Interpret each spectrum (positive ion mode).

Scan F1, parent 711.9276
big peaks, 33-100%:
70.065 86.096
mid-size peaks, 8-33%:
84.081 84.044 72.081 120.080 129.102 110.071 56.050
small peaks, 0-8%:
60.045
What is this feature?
Small ions: 129.102 C6H13N2O+, 120.080 C8H10N+, 110.071 C5H8N3+, 86.096 C5H12N+, 84.081 C5H10N+, 84.044 C4H6NO+, 72.081 C4H10N+, 70.065 C4H8N+, 60.045 C2H6NO+, 56.050 C3H6N+. Often a marker: 86.096 (leucine or isoleucine immonium), 84.081 (lysine or pipecolate immonium), 84.044 (glutamate or glutamine fragment); isomers are possible. No confident formula. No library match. It comes off at 2.5 min.

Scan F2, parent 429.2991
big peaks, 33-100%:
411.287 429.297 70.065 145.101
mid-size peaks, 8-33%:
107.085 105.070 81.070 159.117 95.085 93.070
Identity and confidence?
Small ions: 159.117 C12H15+, 145.101 C11H13+, 107.085 C8H11+, 105.070 C8H9+, 95.085 C7H11+, 93.070 C7H9+, 81.070 C6H9+, 70.065 C4H8N+. Often a marker: 70.065 (proline immonium); isomers are possible. No confident formula. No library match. It comes off at 2.8 min.

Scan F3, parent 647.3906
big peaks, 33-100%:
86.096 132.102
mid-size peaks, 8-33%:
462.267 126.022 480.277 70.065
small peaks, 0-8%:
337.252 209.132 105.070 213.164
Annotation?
Small ions: 132.102 C6H14NO2+, 86.096 C5H12N+, 70.065 C4H8N+. Often a marker: 86.096 (leucine or isoleucine immonium); isomers are possible. No confident formula. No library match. It comes off at 2.5 min.

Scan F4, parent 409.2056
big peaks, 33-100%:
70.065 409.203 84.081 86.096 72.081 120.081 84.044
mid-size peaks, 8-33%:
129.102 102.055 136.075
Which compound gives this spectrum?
Small ions: 136.075 C8H10NO+, 129.102 C6H13N2O+, 120.081 C8H10N+, 102.055 C4H8NO2+, 86.096 C5H12N+, 84.081 C5H10N+, 84.044 C4H6NO+, 72.081 C4H10N+, 70.065 C4H8N+. Often a marker: 120.081 (phenylalanine immonium), 86.096 (leucine or isoleucine immonium), 84.081 (lysine or pipecolate immonium); isomers are possible. No confident formula. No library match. It comes off at 1.9 min.

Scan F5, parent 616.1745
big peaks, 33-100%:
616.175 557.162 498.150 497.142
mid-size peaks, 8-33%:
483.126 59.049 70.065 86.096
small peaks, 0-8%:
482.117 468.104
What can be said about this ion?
Small ions: 86.096 C5H12N+, 70.065 C4H8N+, 59.049 C3H7O+. No confident formula. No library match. It comes off at 2.8 min.

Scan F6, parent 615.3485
big peaks, 33-100%:
70.065 [C4H8N+] 215.139 [C10H19N2O3+] 86.096 [C5H12N+] 288.134 [C15H18N3O3+]
mid-size peaks, 8-33%:
129.066 [C5H9N2O2+] 260.139 [C14H18N3O2+] 132.081 [C9H10N+] 159.091 [C10H11N2+] 187.086 [C11H11N2O+] 85.040 [C3H5N2O+]
What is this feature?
Ion C31H47N6O7+, likely [M+H]+ of C31H46N6O7; structure open. (p = 0.79). It comes off at 2.4 min.
Candidates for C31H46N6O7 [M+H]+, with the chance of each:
- CCC(C)C1NC(=O)C(C(C)O)NC(=O)C(C(C)C)NC(=O)C2CCCN2C(=O)CNC(=O)C(Cc2ccccc2)NC1=O 0.14
- CCC(C)C(N)C(=O)NC(C(=O)NC(Cc1c[nH]c2ccccc12)C(=O)N1CCCC1C(=O)NC(C(=O)O)C(C)C)C(C)O (in silico) 0.12
- something else 0.74

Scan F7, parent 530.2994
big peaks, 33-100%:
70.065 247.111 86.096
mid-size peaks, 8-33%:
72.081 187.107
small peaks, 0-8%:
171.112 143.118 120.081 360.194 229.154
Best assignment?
Small ions: 171.112 C8H15N2O2+, 143.118 C7H15N2O+, 120.081 C8H10N+, 86.096 C5H12N+, 72.081 C4H10N+, 70.065 C4H8N+. Often a marker: 86.096 (leucine or isoleucine immonium), 70.065 (proline immonium); isomers are possible. No confident formula. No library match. It comes off at 2.3 min.

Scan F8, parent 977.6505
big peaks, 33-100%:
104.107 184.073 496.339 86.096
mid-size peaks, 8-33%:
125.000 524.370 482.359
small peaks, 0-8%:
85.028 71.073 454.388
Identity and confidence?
Small ions: 104.107 C5H14NO+, 86.096 C5H12N+, 85.028 C4H5O2+. Often a marker: 104.107 (choline); isomers are possible. No confident formula. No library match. It comes off at 3.0 min.

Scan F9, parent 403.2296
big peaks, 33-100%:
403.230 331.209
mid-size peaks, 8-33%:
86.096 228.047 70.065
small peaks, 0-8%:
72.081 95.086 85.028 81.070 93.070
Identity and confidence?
Small ions: 95.086 C7H11+, 93.070 C7H9+, 86.096 C5H12N+, 85.028 C4H5O2+, 81.070 C6H9+, 72.081 C4H10N+, 70.065 C4H8N+. Often a marker: 86.096 (leucine or isoleucine immonium); isomers are possible. No confident formula. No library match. It comes off at 2.6 min.

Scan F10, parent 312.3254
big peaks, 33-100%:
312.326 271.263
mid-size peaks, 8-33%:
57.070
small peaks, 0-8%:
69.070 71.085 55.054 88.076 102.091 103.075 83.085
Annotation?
The ion is C20H42NO+. This scan alone may not settle the call. It comes off at 3.5 min.

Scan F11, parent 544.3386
big peaks, 33-100%:
184.073 86.096 [C5H12N+]
mid-size peaks, 8-33%:
125.000
small peaks, 0-8%:
60.081 [C3H10N+] 104.107 [C5H14NO+] 98.984 71.073
Best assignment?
Tentative composition C26H52NNaO7P+. Another ion of the same compound would help confirm this. (p = 0.89). It comes off at 2.9 min.

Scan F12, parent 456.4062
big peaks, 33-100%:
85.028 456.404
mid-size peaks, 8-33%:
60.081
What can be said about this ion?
Small ions: 85.028 C4H5O2+, 60.081 C3H10N+. Often a marker: 85.028 (the acylcarnitine marker); isomers are possible. No confident formula. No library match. It comes off at 3.1 min.

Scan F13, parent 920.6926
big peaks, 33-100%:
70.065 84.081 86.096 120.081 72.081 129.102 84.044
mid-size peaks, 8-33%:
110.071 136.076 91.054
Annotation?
Small ions: 136.076 C8H10NO+, 129.102 C6H13N2O+, 120.081 C8H10N+, 110.071 C5H8N3+, 91.054 C7H7+, 86.096 C5H12N+, 84.081 C5H10N+, 84.044 C4H6NO+, 72.081 C4H10N+, 70.065 C4H8N+. Often a marker: 136.076 (tyrosine immonium), 120.081 (phenylalanine immonium), 110.071 (histidine immonium); isomers are possible. No confident formula. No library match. It comes off at 2.6 min.

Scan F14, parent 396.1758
big peaks, 33-100%:
120.081 [C8H10N+]
mid-size peaks, 8-33%:
277.118 [C14H17N2O4+] 249.124 [C13H17N2O3+] 84.044 [C4H6NO+] 102.055 [C4H8NO2+]
small peaks, 0-8%:
231.097 [C9H15N2O5+] 72.081 [C4H10N+] 378.165 [C18H24N3O6+ (H2O lost)] 74.060 [C3H8NO+] 136.076 [C8H10NO+]
What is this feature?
Tentatively Phe-Glu-Thr, CC(O)C(NC(=O)C(CCC(=O)O)NC(=O)C(N)Cc1ccccc1)C(=O)O or a related isomer (C18H25N3O7, [M+H]+). (p = 0.52). It comes off at 1.9 min.
Candidates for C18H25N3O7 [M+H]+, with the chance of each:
- Phe-Glu-Thr, CC(O)C(NC(=O)C(CCC(=O)O)NC(=O)C(N)Cc1ccccc1)C(=O)O 0.40
- Glu-Phe-Thr, CC(O)C(NC(=O)C(Cc1ccccc1)NC(=O)C(N)CCC(=O)O)C(=O)O 0.20
- something else 0.40

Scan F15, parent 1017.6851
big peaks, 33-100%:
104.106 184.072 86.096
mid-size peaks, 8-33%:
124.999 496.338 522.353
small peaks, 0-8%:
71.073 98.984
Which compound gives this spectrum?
Small ions: 104.106 C5H14NO+, 86.096 C5H12N+. Often a marker: 104.106 (choline); isomers are possible. No confident formula. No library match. It comes off at 2.9 min.

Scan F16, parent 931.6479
big peaks, 33-100%:
466.328 [C23H49NO6P+] 294.315 [C20H40N+]
mid-size peaks, 8-33%:
312.325 [C20H42NO+] 448.318 [C23H47NO5P+] 84.081 [C5H10N+]
small peaks, 0-8%:
98.984 [H4O4P+] 155.010 [C3H8O5P+] 69.070 392.292
Annotation?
Tentative composition C46H97N2O12P2+. (p = 0.55). It comes off at 3.1 min.

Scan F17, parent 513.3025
big peaks, 33-100%:
129.102 [C6H13N2O+] 84.081 [C5H10N+] 70.065 [C4H8N+] 186.124 [C8H16N3O2+]
mid-size peaks, 8-33%:
513.302 [C23H41N6O7+ precursor] 215.139 [C10H19N2O3+] 299.171 [C13H23N4O4+]
small peaks, 0-8%:
110.071 [C5H8N3+] 281.161 [C13H21N4O3+] 84.044 [C4H6NO+]
Annotation?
Tentative composition C23H41N6O7+. Another ion of the same compound would help confirm this. (p = 0.78). It comes off at 2.0 min.

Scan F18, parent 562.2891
big peaks, 33-100%:
86.096 [C5H12N+]
mid-size peaks, 8-33%:
70.065 [C4H8N+] 157.133 [C8H17N2O+] 185.128 [C9H17N2O2+]
small peaks, 0-8%:
120.081 [C8H10N+] 229.118 [C10H17N2O4+] 150.058 [C5H12NO2S+] 298.212 [C15H28N3O3+] 69.070 [C5H9+] 72.081 [C4H10N+]
Annotation?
Tentative composition C24H44N5O8S+. (p = 0.66). It comes off at 2.4 min.

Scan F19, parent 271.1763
big peaks, 33-100%:
70.065 [C4H8N+] 86.096 [C5H12N+] 57.070 [C4H9+] 72.081 [C4H10N+] 69.070 [C5H9+]
mid-size peaks, 8-33%:
55.054 [C4H7+] 110.071 [C5H8N3+] 95.085 [C7H11+] 81.070 [C6H9+] 84.081 [C5H10N+]
What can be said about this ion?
Tentative composition C12H23N4O3+. (p = 0.53). It comes off at 1.8 min.
Candidates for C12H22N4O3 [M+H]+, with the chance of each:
- CCCC=CC(=O)NC(CCCNC(=N)N)C(=O)O (in silico) 0.11
- something else 0.89

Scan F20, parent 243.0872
big peaks, 33-100%:
243.087 [C12H11N4O2+ precursor]
mid-size peaks, 8-33%:
172.087 [C10H10N3+ (C2HNO2 lost)] 70.065 86.096 216.076 [C11H10N3O2+ (HCN lost)] 198.066 [C11H8N3O+ (CH3NO lost)] 84.044 [C4H6NO+]
small peaks, 0-8%:
197.128 132.102 200.081 [C11H10N3O+ (HNCO lost)]
Which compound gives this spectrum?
[M+H]+ of C12H10N4O2, probably lumichrome, Cc1cc2nc3[nH]c(=O)[nH]c(=O)c3nc2cc1C. Likely class: Pteridines and derivatives. (p = 0.85). It comes off at 2.4 min.
Candidates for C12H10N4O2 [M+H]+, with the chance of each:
- lumichrome, Cc1cc2nc3[nH]c(=O)[nH]c(=O)c3nc2cc1C 0.85
- something else 0.15

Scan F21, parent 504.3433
big peaks, 33-100%:
104.107 [C5H14NO+] 504.344 [C24H52NNaO6P+ precursor] 86.096 [C5H12N+] 125.000 184.073
mid-size peaks, 8-33%:
60.081 [C3H10N+] 71.073 181.026 98.984
small peaks, 0-8%:
240.099
Which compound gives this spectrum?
Tentatively the lipid LPC O-16:0 (C24H52NO6P, [M+Na]+). Another ion of the same compound would help confirm this. (p = 0.63). It comes off at 2.9 min.

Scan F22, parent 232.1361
big peaks, 33-100%:
232.136 [C11H22NO2S+ precursor] 215.110 [C11H19O2S+ (NH3 lost)] 128.143 [C8H18N+] 58.995 [C2H3S+] 69.070 [C5H9+]
mid-size peaks, 8-33%:
87.026 [C4H7S+] 67.054 [C5H7+] 186.131 [C10H20NS+ (CH2O2 lost)] 109.101 [C8H13+] 86.990 [C3H3OS+]
Which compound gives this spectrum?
[M+H]+ of C11H21NO2S, probably 2-heptyl-1,3-thiazolidine-4-carboxylic acid, CCCCCCCC1NC(C(=O)O)CS1. Likely class: Carboxylic acids and derivatives. (p = 0.70). It comes off at 2.5 min.
Candidates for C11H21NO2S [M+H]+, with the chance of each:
- 2-heptyl-1,3-thiazolidine-4-carboxylic acid, CCCCCCCC1NC(C(=O)O)CS1 0.70
- 2-heptan-3-yl-1,3-thiazolidine-4-carboxylic acid, CCCCC(CC)C1NC(C(=O)O)CS1 0.03
- something else 0.27

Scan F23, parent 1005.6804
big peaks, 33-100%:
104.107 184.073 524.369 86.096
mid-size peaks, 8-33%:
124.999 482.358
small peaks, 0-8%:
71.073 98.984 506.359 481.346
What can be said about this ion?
Small ions: 104.107 C5H14NO+, 86.096 C5H12N+. Often a marker: 104.107 (choline); isomers are possible. No confident formula. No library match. It comes off at 3.0 min.

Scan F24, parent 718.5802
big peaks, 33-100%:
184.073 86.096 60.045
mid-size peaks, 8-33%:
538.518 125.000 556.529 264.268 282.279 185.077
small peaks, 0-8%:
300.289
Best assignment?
Precursor loses C6H10O5 to 556.529, C6H12O6 to 538.518. Small ions: 86.096 C5H12N+, 60.045 C2H6NO+. No confident formula. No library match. It comes off at 3.5 min.

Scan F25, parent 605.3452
big peaks, 33-100%:
462.267 [C26H40NO4S+] 126.022 [C2H8NO3S+] 90.091 [C4H12NO+] 337.252 [C16H37N2O3S+] 480.278 [C26H42NO5S+]
mid-size peaks, 8-33%:
209.132 319.242 227.143 [C16H19O+] 157.101 [C12H13+] 199.148 [C15H19+]
What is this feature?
Tentative composition C29H53N2O9S+. (p = 0.57). It comes off at 2.6 min.

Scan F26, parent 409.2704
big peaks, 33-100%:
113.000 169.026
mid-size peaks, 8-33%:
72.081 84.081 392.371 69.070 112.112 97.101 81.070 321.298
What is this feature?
Small ions: 112.112 C7H14N+, 97.101 C7H13+, 84.081 C5H10N+, 81.070 C6H9+, 72.081 C4H10N+, 69.070 C5H9+. No confident formula. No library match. It comes off at 2.7 min.

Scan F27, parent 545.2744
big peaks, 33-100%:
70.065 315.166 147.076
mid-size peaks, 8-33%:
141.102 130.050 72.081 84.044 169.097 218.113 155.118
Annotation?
Small ions: 169.097 C8H13N2O2+, 155.118 C8H15N2O+, 147.076 C5H11N2O3+, 141.102 C7H13N2O+, 130.050 C5H8NO3+, 84.044 C4H6NO+, 72.081 C4H10N+, 70.065 C4H8N+. Often a marker: 70.065 (proline immonium); isomers are possible. Ranked ion formulas (unconfirmed): C31H37N4O5+ (score 0.20, explains 95%). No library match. It comes off at 2.0 min.

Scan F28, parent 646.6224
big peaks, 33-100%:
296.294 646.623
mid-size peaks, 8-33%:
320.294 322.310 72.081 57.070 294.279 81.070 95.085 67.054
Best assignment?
Small ions: 95.085 C7H11+, 81.070 C6H9+, 72.081 C4H10N+, 67.054 C5H7+, 57.070 C4H9+. Ranked ion formulas (unconfirmed): C41H80N3O2+ (score 0.45, explains 100%). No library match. It comes off at 3.3 min.

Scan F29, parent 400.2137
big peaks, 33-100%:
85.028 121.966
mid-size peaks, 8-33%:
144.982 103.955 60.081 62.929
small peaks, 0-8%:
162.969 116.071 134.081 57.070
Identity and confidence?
Small ions: 134.081 C5H12NO3+, 116.071 C5H10NO2+, 85.028 C4H5O2+, 60.081 C3H10N+. Often a marker: 85.028 (the acylcarnitine marker); isomers are possible. No confident formula. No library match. It comes off at 3.3 min.

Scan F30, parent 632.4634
big peaks, 33-100%:
104.107 [C5H14NO+] 184.073 [C5H15NO4P+] 86.096 [C5H12N+] 125.000 [C2H6O4P+]
mid-size peaks, 8-33%:
264.268 [C18H34N+] 60.081 [C3H10N+] 632.464 [C34H67NO7P+ precursor]
small peaks, 0-8%:
71.073 82.065 [C5H8N+] 98.984 [H4O4P+]
Annotation?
Tentatively the lipid LPC 26:2 (C34H66NO7P, [M+H]+). (p = 0.70). It comes off at 3.4 min.

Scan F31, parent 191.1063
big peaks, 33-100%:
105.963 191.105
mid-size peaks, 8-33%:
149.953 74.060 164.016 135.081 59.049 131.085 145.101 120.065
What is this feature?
The ion is C12H15O2+. It comes off at 2.6 min.

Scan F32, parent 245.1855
big peaks, 33-100%:
86.096 [C5H12N+]
mid-size peaks, 8-33%:
113.034 [C4H5N2O2+] 245.186 [C12H25N2O3+ precursor]
small peaks, 0-8%:
72.081 [C4H10N+] 69.070 [C5H9+] 173.058 70.065 120.081 146.117
Best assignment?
Likely H-Leu-Ile-OH, CCC(C)C(NC(=O)C(N)CC(C)C)C(=O)O or a close isomer (C12H24N2O3, [M+H]+). Likely class: Carboxylic acids and derivatives. (p = 0.75). It comes off at 2.6 min.
Candidates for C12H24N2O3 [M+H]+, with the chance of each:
- H-Leu-Ile-OH, CCC(C)C(NC(=O)C(N)CC(C)C)C(=O)O 0.08
- Leucylleucine, CC(C)CC(N)C(=O)NC(CC(C)C)C(=O)O 0.05
- H-Ile-Leu-OH, CCC(C)C(N)C(=O)NC(CC(C)C)C(=O)O 0.05
- Isoleucylisoleucine, CCC(C)C(N)C(=O)NC(C(=O)O)C(C)CC 0.04
- something else 0.78

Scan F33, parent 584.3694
big peaks, 33-100%:
104.107 [C5H14NO+]
mid-size peaks, 8-33%:
86.096 [C5H12N+] 184.073 [C5H15NO4P+] 125.000 [C2H6O4P+] 584.370 [C31H55NO7P+ precursor] 60.081 [C3H10N+]
small peaks, 0-8%:
71.073
Best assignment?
Tentative composition C31H55NO7P+. Likely class: Glycerophospholipids. (p = 0.78). It comes off at 2.9 min.

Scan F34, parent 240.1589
big peaks, 33-100%:
84.044 [C4H6NO+] 150.127 [C10H16N+ (C3H6O3 lost)] 240.159 [C13H22NO3+ precursor] 81.070 [C6H9+] 162.127 [C11H16N+ (C2H6O3 lost)] 164.070 93.070 [C7H9+] 129.065
mid-size peaks, 8-33%:
67.054 [C5H7+] 123.117 [C9H15+]
Identity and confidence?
Tentative composition C13H22NO3+. (p = 0.86). It comes off at 2.6 min.

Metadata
Organism: Mus musculus
Instrument: Q Exactive
Stomach position: left
Method: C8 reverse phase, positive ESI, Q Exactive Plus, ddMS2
Health: uninfected
Material: stomach tissue
Time: 12 days
Dataset: Mice GIMap Stomach Positive
